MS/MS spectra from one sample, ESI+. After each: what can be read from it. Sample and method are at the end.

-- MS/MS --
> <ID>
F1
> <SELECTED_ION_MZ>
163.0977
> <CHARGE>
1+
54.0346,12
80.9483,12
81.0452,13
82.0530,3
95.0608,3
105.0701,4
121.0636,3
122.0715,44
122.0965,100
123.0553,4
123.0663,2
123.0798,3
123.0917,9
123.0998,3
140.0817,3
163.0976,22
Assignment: Tentative composition C8H11N4+. Much of the strong signal is not assigned to this ion. RT = 23.8 min

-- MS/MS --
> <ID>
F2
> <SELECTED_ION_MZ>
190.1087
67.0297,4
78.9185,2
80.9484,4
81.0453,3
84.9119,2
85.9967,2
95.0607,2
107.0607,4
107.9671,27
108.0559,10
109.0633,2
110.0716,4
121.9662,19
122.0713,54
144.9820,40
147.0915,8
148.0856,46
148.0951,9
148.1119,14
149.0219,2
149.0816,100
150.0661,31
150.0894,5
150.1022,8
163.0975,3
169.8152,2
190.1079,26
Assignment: Composition C9H12N5+; not identified further. RT = 23.8 min

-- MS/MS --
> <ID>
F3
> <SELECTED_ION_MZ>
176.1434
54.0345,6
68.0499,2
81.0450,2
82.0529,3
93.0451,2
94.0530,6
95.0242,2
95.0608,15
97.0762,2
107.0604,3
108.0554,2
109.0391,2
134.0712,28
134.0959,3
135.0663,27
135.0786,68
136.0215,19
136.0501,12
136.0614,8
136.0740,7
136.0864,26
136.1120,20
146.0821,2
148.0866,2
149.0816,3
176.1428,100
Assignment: Tentative composition C12H18N+. The call may need more than this one scan. RT = 23.8 min

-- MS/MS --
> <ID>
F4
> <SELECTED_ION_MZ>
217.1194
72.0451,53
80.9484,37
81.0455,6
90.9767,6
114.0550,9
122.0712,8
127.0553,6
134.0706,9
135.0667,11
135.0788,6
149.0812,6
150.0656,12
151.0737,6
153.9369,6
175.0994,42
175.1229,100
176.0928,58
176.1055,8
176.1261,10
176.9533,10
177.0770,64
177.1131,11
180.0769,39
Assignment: Composition C10H13N6+; not identified further. Another ion of the same compound would help confirm this. RT = 23.8 min

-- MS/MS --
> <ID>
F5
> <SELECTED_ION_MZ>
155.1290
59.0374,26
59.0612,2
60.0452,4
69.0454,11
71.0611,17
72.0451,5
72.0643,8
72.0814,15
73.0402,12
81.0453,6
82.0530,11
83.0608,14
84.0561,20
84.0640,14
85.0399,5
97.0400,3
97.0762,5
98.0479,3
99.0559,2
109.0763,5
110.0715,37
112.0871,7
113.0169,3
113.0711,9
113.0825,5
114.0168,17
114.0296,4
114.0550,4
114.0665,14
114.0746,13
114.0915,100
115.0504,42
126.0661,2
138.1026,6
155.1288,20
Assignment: Likely formula C7H14N4 ([M+H]+, ion C7H15N4+). RT = 23.8 min

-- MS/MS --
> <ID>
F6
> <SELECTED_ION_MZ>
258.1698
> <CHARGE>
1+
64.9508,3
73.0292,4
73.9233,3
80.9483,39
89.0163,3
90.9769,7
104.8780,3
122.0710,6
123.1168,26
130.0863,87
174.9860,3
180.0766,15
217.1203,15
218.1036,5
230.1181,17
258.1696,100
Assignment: Fragments with one fitting formula: 123.1168 C9H15+, 122.0710 C6H8N3+, 73.0292 C3H5O2+. RT = 23.8 min

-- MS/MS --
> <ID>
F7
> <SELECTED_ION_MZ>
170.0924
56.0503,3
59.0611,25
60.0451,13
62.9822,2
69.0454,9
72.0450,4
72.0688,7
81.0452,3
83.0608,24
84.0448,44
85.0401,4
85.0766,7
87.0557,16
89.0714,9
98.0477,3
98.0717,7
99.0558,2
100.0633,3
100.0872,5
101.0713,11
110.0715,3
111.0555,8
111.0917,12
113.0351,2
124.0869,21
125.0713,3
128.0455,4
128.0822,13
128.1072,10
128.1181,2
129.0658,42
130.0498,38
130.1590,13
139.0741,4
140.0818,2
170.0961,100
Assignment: Mass differences fit C2H2O to 128.0822, CH2O2 to 124.0869. Fragments with one fitting formula: 129.0658 C5H9N2O2+, 125.0713 C6H9N2O+, 111.0917 C6H11N2+, 111.0555 C5H7N2O+, 101.0713 C4H9N2O+, 99.0558 C4H7N2O+, 89.0714 C3H9N2O+, 87.0557 C3H7N2O+, 85.0766 C4H9N2+, 85.0401 C3H5N2O+, 84.0448 C4H6NO+, 83.0608 C4H7N2+, 81.0452 C4H5N2+, 72.0450 C3H6NO+, 69.0454 C3H5N2+, 60.0451 C2H6NO+, 59.0611 C2H7N2+, 56.0503 C3H6N+. RT = 23.8 min

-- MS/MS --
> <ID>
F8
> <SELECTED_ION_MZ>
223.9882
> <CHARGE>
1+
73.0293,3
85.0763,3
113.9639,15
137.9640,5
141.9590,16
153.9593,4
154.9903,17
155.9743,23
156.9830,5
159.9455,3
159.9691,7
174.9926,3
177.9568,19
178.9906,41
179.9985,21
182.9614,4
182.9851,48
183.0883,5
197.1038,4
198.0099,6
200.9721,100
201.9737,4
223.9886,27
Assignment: Reads as inorganic or metal-containing ion. (p = 0.80). RT = 23.8 min

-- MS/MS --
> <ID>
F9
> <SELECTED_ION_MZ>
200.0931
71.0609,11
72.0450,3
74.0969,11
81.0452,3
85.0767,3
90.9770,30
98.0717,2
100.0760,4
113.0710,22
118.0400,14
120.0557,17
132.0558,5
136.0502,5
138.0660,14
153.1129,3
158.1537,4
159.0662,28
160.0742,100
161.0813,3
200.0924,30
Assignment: Tentative composition C10H10N5+. (p = 0.53). RT = 23.9 min.
Annotated peaks: 118.0400 C6H4N3+ | 120.0557 C6H6N3+ | 132.0558 C7H6N3+ | 159.0662 C8H7N4+ | 160.0742 C8H8N4+• | 200.0924 C10H10N5+ (precursor)

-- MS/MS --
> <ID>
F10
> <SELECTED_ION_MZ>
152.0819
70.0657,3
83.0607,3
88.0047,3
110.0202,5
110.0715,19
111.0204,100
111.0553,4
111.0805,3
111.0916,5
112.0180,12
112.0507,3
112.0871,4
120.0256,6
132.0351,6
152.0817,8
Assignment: Tentative composition C7H10N3O+. Much of the strong signal is not assigned to this ion. RT = 23.9 min

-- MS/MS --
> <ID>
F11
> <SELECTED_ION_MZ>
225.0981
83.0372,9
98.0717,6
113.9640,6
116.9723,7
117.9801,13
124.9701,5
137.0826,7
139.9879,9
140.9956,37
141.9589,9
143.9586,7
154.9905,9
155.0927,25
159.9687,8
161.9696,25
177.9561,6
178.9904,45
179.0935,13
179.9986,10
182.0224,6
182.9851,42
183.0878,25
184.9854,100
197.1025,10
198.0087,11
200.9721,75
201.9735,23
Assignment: Tentative composition C9H13N4O3+. The call may need more than this one scan. Much of the strong signal is not assigned to this ion. RT = 23.9 min

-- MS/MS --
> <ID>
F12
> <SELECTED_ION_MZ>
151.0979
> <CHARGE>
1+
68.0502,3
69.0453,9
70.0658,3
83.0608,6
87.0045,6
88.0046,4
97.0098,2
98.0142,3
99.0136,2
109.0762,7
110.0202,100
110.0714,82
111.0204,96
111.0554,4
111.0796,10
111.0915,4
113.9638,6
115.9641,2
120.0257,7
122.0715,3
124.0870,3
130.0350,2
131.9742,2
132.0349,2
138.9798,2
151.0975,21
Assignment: Tentative composition C7H11N4+. Much of the strong signal is not assigned to this ion. RT = 23.9 min

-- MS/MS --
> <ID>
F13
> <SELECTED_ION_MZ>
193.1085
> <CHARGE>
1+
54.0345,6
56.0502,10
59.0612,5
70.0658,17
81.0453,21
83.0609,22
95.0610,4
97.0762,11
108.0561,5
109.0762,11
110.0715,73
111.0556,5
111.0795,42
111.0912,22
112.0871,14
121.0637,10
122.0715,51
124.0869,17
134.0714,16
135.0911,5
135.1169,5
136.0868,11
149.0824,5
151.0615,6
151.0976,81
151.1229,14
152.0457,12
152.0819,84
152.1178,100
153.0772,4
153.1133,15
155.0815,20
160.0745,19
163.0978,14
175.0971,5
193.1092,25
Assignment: Tentative composition C9H13N4O+. Another ion of the same compound would help confirm this. (p = 0.90). RT = 24.0 min.
Annotated peaks: 54.0345 C3H4N+ | 56.0502 C3H6N+ | 59.0612 C2H7N2+ | 70.0658 C4H8N+ | 81.0453 C4H5N2+ | 83.0609 C4H7N2+ | 95.0610 C5H7N2+ | 97.0762 C5H9N2+ | 108.0561 C5H6N3+ | 109.0762 C6H9N2+ | 110.0715 C5H8N3+ | 111.0556 C5H7N2O+ | 111.0795 C7H11O+ | 111.0912 C6H11N2+ | 112.0871 C5H10N3+ | 121.0637 C6H7N3+• | 122.0715 C6H8N3+ | 124.0869 C6H10N3+ | 134.0714 C7H8N3+ | 135.0911 C8H11N2+ | 136.0868 C7H10N3+ | 149.0824 C7H9N4+ | 151.0615 C6H7N4O+ | 151.0976 C7H11N4+ | 152.0819 C7H10N3O+ | 153.0772 C6H9N4O+ | 160.0745 C8H8N4+• | 163.0978 C8H11N4+ | 175.0971 C9H11N4+ | 193.1092 C9H13N4O+ (precursor)

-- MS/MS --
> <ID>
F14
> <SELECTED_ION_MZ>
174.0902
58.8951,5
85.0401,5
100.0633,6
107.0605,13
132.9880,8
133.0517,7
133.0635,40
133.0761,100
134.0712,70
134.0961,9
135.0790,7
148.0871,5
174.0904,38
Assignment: Fragments with one fitting formula: 134.0961 C9H12N+, 133.0761 C8H9N2+, 107.0605 C6H7N2+. RT = 24.1 min

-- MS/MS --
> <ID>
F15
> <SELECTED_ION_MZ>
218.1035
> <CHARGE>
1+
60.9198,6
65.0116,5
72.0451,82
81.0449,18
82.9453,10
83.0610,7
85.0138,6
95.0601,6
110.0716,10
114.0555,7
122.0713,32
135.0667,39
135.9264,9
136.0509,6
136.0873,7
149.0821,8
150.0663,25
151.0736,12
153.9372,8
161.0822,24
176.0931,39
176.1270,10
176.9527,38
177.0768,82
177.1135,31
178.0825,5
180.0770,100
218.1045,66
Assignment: Mass differences fit C2H2O to 176.0931, C6H10O4 to 72.0451. Fragments with one fitting formula: 114.0555 C5H8NO2+, 95.0601 C5H7N2+, 83.0610 C4H7N2+, 81.0449 C4H5N2+, 72.0451 C3H6NO+. RT = 24.1 min

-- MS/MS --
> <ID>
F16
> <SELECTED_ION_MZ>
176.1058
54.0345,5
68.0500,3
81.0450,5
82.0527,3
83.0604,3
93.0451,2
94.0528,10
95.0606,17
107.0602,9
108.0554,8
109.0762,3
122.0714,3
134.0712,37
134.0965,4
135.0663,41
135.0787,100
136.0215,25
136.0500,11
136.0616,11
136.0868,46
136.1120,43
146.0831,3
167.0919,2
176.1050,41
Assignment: Fragments with one fitting formula: 136.1120 C9H14N+, 136.0868 C7H10N3+, 108.0554 C5H6N3+, 107.0602 C6H7N2+. RT = 24.1 min

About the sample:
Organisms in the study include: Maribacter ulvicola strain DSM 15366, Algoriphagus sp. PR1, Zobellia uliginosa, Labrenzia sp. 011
Extract: SPE with methanol steps (20, 50, 100%)
Medium: marine broth
Study: SPE extracts of four marine bacteria cultured in marine broth
Accession: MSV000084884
